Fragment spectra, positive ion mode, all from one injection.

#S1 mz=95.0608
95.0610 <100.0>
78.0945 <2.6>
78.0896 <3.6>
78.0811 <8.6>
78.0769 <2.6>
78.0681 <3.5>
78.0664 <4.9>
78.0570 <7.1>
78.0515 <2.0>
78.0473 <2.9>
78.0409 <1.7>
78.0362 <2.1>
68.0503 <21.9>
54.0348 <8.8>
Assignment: Composition C5H7N2+; not identified further. tR 422 s.

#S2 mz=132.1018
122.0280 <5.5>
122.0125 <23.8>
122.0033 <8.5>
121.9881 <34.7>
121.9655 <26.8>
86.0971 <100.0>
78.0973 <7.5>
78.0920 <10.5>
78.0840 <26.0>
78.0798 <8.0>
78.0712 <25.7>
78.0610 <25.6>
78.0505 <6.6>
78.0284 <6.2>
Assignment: Ion C6H14NO2+, likely [M+H]+ of C6H13NO2; structure open. Much of the strong signal is not assigned to this ion. tR 430 s.

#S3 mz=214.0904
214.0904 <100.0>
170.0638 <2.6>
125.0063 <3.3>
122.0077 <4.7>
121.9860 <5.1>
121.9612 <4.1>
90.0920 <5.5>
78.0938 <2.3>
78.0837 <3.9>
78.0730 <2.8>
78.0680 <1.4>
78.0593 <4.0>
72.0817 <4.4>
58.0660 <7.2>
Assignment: Small ions: 90.0920 C4H12NO+, 72.0817 C4H10N+, 58.0660 C3H8N+. tR 435 s.

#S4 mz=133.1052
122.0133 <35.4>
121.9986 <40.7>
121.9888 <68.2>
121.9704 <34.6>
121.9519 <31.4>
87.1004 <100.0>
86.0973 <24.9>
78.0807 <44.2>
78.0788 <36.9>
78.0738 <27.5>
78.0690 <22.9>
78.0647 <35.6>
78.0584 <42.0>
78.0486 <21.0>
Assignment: Tentative composition C6H14NO2+. What was isolated is the M+1 isotope of that ion. tR 439 s.

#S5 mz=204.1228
204.1231 <54.4> = precursor
145.0494 <18.1> = C6H9O4+
122.0325 <4.2>
122.0089 <13.6>
121.9835 <14.5>
121.9644 <11.5>
85.0291 <100.0> = C4H5O2+
78.0946 <4.2>
78.0831 <12.8>
78.0749 <4.1>
78.0693 <8.1>
78.0601 <11.8>
78.0495 <4.9>
60.0816 <14.1> = C3H10N+
Assignment: Tentatively Acetylcarnitine, CC(=O)OC(CC(=O)O)C[N+](C)(C)C (C9H18NO4, [M]+). This scan alone may not settle the call. tR 445 s.
Ranked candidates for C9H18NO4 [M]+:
Acetylcarnitine, CC(=O)OC(CC(=O)O)C[N+](C)(C)C 0.54
not listed 0.46

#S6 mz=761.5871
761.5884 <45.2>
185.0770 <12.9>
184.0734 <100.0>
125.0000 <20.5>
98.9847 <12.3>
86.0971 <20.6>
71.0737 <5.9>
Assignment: Composition C42H83NO8P+; not identified further. Likely class: Glycerophospholipids. What was isolated is the M+1 isotope of that ion. tR 468 s.

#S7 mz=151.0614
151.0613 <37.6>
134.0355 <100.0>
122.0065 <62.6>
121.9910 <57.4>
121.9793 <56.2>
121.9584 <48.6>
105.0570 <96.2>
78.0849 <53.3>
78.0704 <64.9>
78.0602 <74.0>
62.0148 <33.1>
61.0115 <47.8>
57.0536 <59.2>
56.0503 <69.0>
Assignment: Composition C5H12NO2S+; not identified further. What was isolated is the M+1 isotope of that ion. tR 487 s.

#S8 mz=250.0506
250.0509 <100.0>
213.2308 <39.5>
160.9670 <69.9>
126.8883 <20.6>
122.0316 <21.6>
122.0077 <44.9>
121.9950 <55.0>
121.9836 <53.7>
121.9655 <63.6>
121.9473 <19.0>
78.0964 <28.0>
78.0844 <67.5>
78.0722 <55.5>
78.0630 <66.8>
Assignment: Reads as inorganic or metal-containing ion. This scan alone may not settle the call. tR 503 s.

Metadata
Organism or sample type: Mus musculus
Instrument: Thermo Q Exactive HF hybrid Orbitrap
Sample metadata: material: cultured cells; treatment: DON (6-diazo-5-oxo-L-norleucine); chromatography: HILIC; SeQuant ZIC- pHILIC (150 x 2.1mm, 5um)
Dataset: Targeting Pancreatic Cancer Metabolic Dependencies through Glutamine Antagonism.
